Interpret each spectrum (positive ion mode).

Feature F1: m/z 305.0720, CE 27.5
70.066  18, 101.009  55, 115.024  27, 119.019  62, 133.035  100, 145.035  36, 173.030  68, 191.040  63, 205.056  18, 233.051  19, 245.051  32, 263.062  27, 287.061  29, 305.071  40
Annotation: Precursor loses H2O to 287.061, C2H2O to 263.062, C2H4O2 to 245.051, C5H8O4 to 173.030.

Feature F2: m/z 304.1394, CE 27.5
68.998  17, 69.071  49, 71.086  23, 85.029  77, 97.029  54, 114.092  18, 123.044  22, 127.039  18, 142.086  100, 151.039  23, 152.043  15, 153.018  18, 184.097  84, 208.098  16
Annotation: Precursor loses C6H10O5 to 142.086. Ion C13H22NO7+, likely [M+H]+ of C13H21NO7; structure open. (p = 0.78).

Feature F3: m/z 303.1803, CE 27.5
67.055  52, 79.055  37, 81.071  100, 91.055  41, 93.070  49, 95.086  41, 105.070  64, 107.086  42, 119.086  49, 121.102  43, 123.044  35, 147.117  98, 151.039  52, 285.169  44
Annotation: Ion C15H27O6+, likely [M+H]+ of C15H26O6; structure open. (p = 0.90).

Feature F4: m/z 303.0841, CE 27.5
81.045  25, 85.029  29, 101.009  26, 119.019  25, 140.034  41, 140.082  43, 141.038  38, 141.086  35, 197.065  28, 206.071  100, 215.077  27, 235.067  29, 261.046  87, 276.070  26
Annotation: Low-mass fragments fit 140.082 C6H10N3O+, 140.034 C6H6NO3+.

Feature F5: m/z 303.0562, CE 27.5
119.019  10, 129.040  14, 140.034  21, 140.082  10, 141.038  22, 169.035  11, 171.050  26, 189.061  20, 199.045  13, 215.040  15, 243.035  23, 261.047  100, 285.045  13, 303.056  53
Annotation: Precursor loses H2O to 285.045, C2H2O to 261.047, C2H4O2 to 243.035. Candidate ion formulas, none certain: C11H16N2O4PS+ (score 0.09, explains 57%).

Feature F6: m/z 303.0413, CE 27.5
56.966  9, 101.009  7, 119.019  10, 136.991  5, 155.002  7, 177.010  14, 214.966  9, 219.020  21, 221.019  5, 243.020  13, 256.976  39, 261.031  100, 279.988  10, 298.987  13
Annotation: Precursor loses C2H2O to 261.031, C2H4O2 to 243.020. Candidate ion formulas, none certain: C12H12N2NaO4S+ (score 0.12, explains 68%).

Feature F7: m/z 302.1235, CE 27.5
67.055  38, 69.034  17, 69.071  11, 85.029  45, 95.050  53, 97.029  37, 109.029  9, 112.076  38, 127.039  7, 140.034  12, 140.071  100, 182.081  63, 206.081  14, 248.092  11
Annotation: Precursor loses 3 H2O to 248.092, C6H10O5 to 140.071. Ion C13H20NO7+, likely [M+H]+ of C13H19NO7; structure open. (p = 0.86).
Candidates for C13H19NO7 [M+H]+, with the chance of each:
  CCC1=C(C)C(=O)N(C2OC(CO)C(O)C(O)C2O)C1=O, p=39%
  other, p=61%

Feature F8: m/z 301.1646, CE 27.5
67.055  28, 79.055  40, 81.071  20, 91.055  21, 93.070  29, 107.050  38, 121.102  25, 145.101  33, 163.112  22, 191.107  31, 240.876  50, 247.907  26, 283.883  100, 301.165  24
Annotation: Precursor loses C6H12O6 to 121.102. Tentative composition C15H25O6+. (p = 0.83).

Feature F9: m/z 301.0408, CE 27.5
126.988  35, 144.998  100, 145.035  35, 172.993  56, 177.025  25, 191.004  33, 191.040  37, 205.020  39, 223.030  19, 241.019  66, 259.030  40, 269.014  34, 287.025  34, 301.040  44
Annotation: Precursor loses CH4O to 269.014, C2H2O to 259.030, C2H4O2 to 241.019.

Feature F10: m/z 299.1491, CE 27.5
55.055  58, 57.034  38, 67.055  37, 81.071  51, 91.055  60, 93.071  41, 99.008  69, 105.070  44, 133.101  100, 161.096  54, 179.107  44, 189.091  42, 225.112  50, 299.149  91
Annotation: Ion C15H23O6+, likely [M+H]+ of C15H22O6; structure open. (p = 0.80).

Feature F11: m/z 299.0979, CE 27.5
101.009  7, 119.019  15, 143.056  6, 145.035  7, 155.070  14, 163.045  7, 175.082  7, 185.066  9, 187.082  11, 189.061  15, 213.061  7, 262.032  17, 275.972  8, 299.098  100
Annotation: Unassigned.

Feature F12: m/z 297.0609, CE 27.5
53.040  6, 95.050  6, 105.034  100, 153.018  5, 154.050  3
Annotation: Candidate ion formulas, none certain: C13H13O8+ (score 0.87, explains 51%). The first would be C13H12O8 as [M+H]+. If C13H13O8+: peaks explained: 105.034 C7H5O+, 95.050 C6H7O+, 53.040 C4H5+.

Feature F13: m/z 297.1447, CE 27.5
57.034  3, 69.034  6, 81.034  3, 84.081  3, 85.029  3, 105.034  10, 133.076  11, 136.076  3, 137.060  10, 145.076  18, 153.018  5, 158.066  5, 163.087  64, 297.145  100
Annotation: Peaks explained: 163.087 C9H11N2O+, 145.076 C9H9N2+, 137.060 C8H9O2+, 133.076 C8H9N2+, 105.034 C7H5O+, 69.034 C4H5O+. Tentative composition C14H21N2O5+. (p = 0.62).

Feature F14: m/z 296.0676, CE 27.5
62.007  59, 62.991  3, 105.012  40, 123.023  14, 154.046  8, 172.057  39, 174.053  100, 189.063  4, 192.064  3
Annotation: Main product ions: 189.063 C8H8F3N2+, 174.053 C8H7F3N+, 172.057 C8H8F2NO+, 154.046 C8H6F2N+, 105.012 C2H5N2OS+, 62.007 CH4NS+. Tentative composition C10H13F3N3O2S+. (p = 0.66).

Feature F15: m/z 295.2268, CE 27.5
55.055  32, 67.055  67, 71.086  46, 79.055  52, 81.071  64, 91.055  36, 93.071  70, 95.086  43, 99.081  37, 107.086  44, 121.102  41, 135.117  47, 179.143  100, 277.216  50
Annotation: Precursor loses H2O to 277.216. Fragment formulas: 277.216 C18H29O2+, 179.143 C12H19O+, 93.071 C7H9+, 81.071 C6H9+, 79.055 C6H7+, 67.055 C5H7+. Tentatively the lipid FA 18:3;O (C18H30O3, [M+H]+). (p = 0.54).

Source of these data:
Species named by the depositors: Saraca dives
MS platform: Q Exactive
Project: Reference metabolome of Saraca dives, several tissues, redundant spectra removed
